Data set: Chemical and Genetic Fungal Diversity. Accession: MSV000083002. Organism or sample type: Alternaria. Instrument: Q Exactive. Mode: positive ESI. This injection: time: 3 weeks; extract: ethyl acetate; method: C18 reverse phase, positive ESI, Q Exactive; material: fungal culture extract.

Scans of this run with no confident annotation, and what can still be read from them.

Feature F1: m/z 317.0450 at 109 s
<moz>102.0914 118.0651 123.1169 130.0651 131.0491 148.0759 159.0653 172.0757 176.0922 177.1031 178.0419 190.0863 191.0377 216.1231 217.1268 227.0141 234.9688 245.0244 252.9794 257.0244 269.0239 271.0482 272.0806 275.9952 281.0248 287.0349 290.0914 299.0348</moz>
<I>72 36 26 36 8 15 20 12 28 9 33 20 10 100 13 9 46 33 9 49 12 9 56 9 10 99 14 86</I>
<label>"C5H12NO+" "C8H8N+ loss of C5H7Cl2NO3" "C9H15+ loss of C4Cl2N2O3" "C9H8N+ loss of C4H7Cl2NO3" "C9H7O+ loss of C4H8Cl2N2O2" "C9H10NO+ loss of C4H5Cl2NO2" "" "C11H10NO+ loss of C2H5Cl2NO2" "" "C10H13N2O+ loss of C3H2Cl2O2" "C10H9ClN+ loss of C3H6ClNO3" "C11H12NO2+ loss of C2H3Cl2NO" "C10H8ClN2+ loss of C3H7ClO3" "" "" "C10H9Cl2N2+ loss of C3H6O3" "" "C10H11Cl2N2O+ loss of C3H4O2" "" "C11H11Cl2N2O+ loss of C2H4O2" "C12H11Cl2N2O+ loss of CH4O2" "" "" "" "C13H11Cl2N2O+ loss of 2 H2O" "C12H13Cl2N2O2+ loss of CH2O" "" "C13H13Cl2N2O2+ loss of H2O"</label>
Annotation: Ion C13H15Cl2N2O3+, likely [M+H]+ of C13H14Cl2N2O3; structure open.

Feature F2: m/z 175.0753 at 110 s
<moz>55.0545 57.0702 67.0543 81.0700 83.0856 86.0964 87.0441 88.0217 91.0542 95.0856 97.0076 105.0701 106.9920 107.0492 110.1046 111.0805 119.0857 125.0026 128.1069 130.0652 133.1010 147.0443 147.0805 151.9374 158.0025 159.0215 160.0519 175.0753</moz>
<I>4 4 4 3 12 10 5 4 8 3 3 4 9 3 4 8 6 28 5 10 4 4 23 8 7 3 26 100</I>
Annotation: Mass differences fit CO to 147.0805, C2H4 to 147.0443. Fragments with one fitting formula: 130.0652 C9H8N+, 128.1069 C7H14NO+, 119.0857 C9H11+, 111.0805 C7H11O+, 107.0492 C7H7O+, 105.0701 C8H9+, 95.0856 C7H11+, 91.0542 C7H7+, 86.0964 C5H12N+, 81.0700 C6H9+, 67.0543 C5H7+, 55.0545 C4H7+. Formula: undetermined. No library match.

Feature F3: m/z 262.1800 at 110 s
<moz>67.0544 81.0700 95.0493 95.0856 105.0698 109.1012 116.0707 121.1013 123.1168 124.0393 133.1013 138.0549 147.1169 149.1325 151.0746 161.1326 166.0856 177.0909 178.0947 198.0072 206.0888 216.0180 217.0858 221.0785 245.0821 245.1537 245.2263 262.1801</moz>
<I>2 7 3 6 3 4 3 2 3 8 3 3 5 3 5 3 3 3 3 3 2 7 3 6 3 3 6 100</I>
<label>"C5H7+ loss of C11H17NO2" "C6H9+ loss of C10H15NO2" "C6H7O+ loss of C10H17NO" "C7H11+ loss of C9H13NO2" "C8H9+ loss of C8H15NO2" "C8H13+ loss of C8H11NO2" "C5H10NO2+ loss of C11H14" "C9H13+ loss of C7H11NO2" "C9H15+ loss of C7H9NO2" "C6H6NO2+ loss of C10H18" "C10H13+ loss of C6H11NO2" "C7H8NO2+ loss of C9H16" "C11H15+ loss of C5H9NO2" "C11H17+ loss of C5H7NO2" "C9H11O2+ loss of C7H13N" "C12H17+ loss of C4H7NO2" "C9H12NO2+ loss of C7H12" "C11H13O2+ loss of C5H11N" "" "" "" "" "" "" "" "C16H21O2+ loss of NH3" "" "C16H24NO2+ (precursor)"</label>
Annotation: Tentative composition C16H24NO2+.

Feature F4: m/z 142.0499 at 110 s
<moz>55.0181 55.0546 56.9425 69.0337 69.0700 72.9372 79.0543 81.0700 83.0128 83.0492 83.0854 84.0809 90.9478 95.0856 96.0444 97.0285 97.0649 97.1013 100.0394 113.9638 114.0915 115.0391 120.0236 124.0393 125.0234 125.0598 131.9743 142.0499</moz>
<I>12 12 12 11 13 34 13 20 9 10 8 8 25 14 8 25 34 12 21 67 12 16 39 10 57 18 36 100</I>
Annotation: The ion is C6H8NO3+. This scan alone may not settle the call.

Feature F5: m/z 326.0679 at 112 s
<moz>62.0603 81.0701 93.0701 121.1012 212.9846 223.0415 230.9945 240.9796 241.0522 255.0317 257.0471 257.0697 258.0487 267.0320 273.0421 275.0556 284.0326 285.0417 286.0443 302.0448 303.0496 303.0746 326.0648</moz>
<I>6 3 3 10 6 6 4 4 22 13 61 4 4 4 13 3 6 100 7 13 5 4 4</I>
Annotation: Probably not a sample metabolite as such: iron adduct ion, FeC13H20NO5+.

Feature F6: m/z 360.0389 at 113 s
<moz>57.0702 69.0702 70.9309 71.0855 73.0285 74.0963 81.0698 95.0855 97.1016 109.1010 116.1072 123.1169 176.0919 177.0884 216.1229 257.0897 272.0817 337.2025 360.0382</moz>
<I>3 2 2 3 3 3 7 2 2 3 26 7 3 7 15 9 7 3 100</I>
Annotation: Fragments with one fitting formula: 123.1169 C9H15+, 116.1072 C6H14NO+, 109.1010 C8H13+, 97.1016 C7H13+, 95.0855 C7H11+, 81.0698 C6H9+, 74.0963 C4H12N+, 73.0285 C3H5O2+, 71.0855 C5H11+, 69.0702 C5H9+, 57.0702 C4H9+. Formula: undetermined. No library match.

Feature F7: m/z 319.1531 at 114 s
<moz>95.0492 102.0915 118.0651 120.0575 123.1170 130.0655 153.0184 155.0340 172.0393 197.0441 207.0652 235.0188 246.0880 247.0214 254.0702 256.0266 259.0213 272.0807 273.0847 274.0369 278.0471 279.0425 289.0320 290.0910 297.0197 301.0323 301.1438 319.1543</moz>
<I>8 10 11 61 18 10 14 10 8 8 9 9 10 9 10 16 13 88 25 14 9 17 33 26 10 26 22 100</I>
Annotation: The ion is C18H23O5+. This scan alone may not settle the call. Some main peaks are unassigned, so the spectrum may be mixed.

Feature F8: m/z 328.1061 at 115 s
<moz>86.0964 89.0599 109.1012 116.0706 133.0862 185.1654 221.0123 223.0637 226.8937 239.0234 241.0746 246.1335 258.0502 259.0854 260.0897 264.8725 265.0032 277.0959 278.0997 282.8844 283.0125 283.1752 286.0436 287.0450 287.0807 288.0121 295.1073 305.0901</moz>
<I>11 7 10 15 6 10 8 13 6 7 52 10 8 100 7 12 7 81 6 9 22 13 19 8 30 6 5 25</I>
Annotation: Fragments with one fitting formula: 133.0862 C6H13O3+, 116.0706 C5H10NO2+, 109.1012 C8H13+, 89.0599 C4H9O2+, 86.0964 C5H12N+. Formula candidates: C14H19ClN3O4+ (46% of fragment height). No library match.

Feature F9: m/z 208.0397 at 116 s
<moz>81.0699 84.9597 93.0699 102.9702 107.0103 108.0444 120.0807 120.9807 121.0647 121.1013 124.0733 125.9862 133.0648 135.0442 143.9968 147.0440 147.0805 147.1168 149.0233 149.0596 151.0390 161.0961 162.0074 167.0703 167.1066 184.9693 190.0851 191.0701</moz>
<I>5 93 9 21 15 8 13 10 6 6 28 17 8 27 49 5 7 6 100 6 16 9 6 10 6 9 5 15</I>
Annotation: Formula: undetermined. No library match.

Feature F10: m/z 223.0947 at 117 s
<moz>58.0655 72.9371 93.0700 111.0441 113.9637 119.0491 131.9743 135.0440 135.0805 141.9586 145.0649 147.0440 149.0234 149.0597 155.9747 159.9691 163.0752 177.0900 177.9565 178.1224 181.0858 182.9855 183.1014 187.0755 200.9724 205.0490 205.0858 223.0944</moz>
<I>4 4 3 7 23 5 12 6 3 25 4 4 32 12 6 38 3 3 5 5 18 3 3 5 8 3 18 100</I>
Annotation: Tentative composition C10H16NaO4+. This scan alone may not settle the call.

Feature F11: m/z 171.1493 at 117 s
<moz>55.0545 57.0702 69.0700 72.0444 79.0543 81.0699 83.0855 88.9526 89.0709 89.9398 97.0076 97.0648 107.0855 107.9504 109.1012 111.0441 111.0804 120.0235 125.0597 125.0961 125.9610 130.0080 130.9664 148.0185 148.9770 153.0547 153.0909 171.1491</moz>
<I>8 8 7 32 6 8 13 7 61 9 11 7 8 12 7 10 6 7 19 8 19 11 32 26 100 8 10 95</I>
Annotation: Tentative composition C9H19N2O+. Some main peaks are unassigned, so the spectrum may be mixed.

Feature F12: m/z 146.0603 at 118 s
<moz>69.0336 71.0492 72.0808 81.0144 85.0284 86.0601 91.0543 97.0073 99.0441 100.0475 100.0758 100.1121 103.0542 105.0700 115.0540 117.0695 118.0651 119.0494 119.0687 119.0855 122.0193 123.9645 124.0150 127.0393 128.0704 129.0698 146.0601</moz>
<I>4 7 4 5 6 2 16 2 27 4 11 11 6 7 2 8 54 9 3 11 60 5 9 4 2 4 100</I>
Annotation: Tentative composition C9H8NO+.

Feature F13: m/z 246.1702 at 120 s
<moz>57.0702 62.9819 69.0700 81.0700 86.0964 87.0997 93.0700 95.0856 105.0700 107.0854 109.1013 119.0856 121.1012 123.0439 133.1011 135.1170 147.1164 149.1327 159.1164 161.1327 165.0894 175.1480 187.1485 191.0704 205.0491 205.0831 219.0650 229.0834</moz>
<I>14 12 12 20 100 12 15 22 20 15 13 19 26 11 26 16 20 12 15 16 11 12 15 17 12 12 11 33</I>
<label>"C4H9+ loss of C8H15NO4" "" "C5H9+ loss of C7H15NO4" "C6H9+ loss of C6H15NO4" "C5H12N+ loss of C7H12O4" "" "C7H9+ loss of C5H15NO4" "C7H11+ loss of C5H13NO4" "C8H9+ loss of C4H15NO4" "C8H11+ loss of C4H13NO4" "C8H13+ loss of C4H11NO4" "C9H11+ loss of C3H13NO4" "C9H13+ loss of C3H11NO4" "C7H7O2+ loss of C5H17NO2" "C10H13+ loss of C2H11NO4" "C10H15+ loss of C2H9NO4" "C11H15+ loss of CH9NO4" "C11H17+ loss of CH7NO4" "" "" "" "" "" "" "" "" "" ""</label>
Annotation: Tentative composition C12H24NO4+.

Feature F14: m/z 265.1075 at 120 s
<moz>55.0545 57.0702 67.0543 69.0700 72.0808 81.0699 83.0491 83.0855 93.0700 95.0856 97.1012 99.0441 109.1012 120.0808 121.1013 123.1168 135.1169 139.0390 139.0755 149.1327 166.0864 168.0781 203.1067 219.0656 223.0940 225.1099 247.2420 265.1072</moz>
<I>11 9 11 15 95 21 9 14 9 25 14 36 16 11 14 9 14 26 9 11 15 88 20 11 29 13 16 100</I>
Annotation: Mass differences fit C2H6O to 219.0656. Fragments with one fitting formula: 139.0755 C8H11O2+, 139.0390 C7H7O3+, 135.1169 C10H15+, 123.1168 C9H15+, 121.1013 C9H13+, 120.0808 C8H10N+, 109.1012 C8H13+, 99.0441 C5H7O2+, 97.1012 C7H13+, 95.0856 C7H11+, 93.0700 C7H9+, 83.0855 C6H11+, 83.0491 C5H7O+, 81.0699 C6H9+, 72.0808 C4H10N+, 69.0700 C5H9+, 67.0543 C5H7+, 57.0702 C4H9+, 55.0545 C4H7+. Formula: undetermined. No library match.

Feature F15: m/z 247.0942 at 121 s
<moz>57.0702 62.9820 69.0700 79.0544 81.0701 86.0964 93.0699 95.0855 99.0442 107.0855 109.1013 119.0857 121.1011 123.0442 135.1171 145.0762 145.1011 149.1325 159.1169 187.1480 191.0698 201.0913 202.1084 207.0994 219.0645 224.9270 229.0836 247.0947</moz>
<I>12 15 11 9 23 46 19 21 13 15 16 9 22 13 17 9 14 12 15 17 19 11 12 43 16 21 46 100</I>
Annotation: Mass differences fit H2O to 229.0836. Fragments with one fitting formula: 145.1011 C11H13+, 145.0762 C9H9N2+, 135.1171 C10H15+, 123.0442 C7H7O2+, 121.1011 C9H13+, 119.0857 C9H11+, 109.1013 C8H13+, 107.0855 C8H11+, 99.0442 C5H7O2+, 95.0855 C7H11+, 93.0699 C7H9+, 86.0964 C5H12N+, 81.0701 C6H9+, 79.0544 C6H7+, 69.0700 C5H9+, 57.0702 C4H9+. Formula: undetermined. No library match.

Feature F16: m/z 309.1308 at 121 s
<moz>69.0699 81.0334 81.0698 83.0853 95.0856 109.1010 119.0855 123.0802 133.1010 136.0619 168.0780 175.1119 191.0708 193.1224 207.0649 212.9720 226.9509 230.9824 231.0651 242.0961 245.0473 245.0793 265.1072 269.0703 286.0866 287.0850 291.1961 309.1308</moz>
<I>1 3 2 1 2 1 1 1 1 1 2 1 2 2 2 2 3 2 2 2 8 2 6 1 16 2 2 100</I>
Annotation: The ion is C14H22NaO6+. This scan alone may not settle the call.

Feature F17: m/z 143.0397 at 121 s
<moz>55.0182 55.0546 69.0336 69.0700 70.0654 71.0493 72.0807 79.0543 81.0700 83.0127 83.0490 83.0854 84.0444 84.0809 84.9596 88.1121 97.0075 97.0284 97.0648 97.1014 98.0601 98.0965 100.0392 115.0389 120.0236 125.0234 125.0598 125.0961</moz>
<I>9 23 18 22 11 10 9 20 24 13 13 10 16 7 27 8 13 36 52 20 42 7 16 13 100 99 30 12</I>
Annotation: Fragments with one fitting formula: 98.0601 C5H8NO+, 97.0648 C6H9O+, 84.0444 C4H6NO+, 83.0490 C5H7O+, 81.0700 C6H9+, 79.0543 C6H7+, 71.0493 C4H7O+, 70.0654 C4H8N+, 69.0700 C5H9+, 69.0336 C4H5O+. Formula: undetermined. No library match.

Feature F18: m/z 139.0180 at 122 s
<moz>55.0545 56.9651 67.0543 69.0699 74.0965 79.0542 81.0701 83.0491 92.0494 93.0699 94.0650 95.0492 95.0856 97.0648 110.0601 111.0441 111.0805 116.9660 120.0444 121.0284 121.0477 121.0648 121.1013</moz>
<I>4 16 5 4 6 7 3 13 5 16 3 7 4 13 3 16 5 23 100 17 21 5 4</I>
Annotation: Formula: undetermined. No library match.

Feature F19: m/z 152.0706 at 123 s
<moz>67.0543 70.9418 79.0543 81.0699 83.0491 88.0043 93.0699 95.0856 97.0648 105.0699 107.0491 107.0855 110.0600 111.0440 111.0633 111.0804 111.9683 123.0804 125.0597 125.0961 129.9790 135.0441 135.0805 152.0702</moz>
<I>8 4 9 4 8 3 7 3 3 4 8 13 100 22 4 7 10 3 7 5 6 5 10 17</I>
<label>"C5H7+ loss of C3H3NO2" "" "C6H7+ loss of C2H3NO2" "C6H9+ loss of C2HNO2" "C5H7O+ loss of C3H3NO" "" "C7H9+ loss of CHNO2" "" "" "" "C7H7O+ loss of CH3NO" "" "C6H8NO+ loss of C2H2O" "C6H7O2+ loss of C2H3N" "" "" "" "" "C7H9O2+ loss of HCN" "" "" "C8H7O2+ loss of NH3" "" "C8H10NO2+ (precursor)"</label>
Annotation: Ion C8H10NO2+, likely [M+H]+ of C8H9NO2; structure open.
Ranked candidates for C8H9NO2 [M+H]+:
  Acetaminophen, CC(=O)Nc1ccc(O)cc1, p=30%
  3-Acetamidophenol, CC(=O)Nc1cccc(O)c1, p=17%
  not listed, p=53%
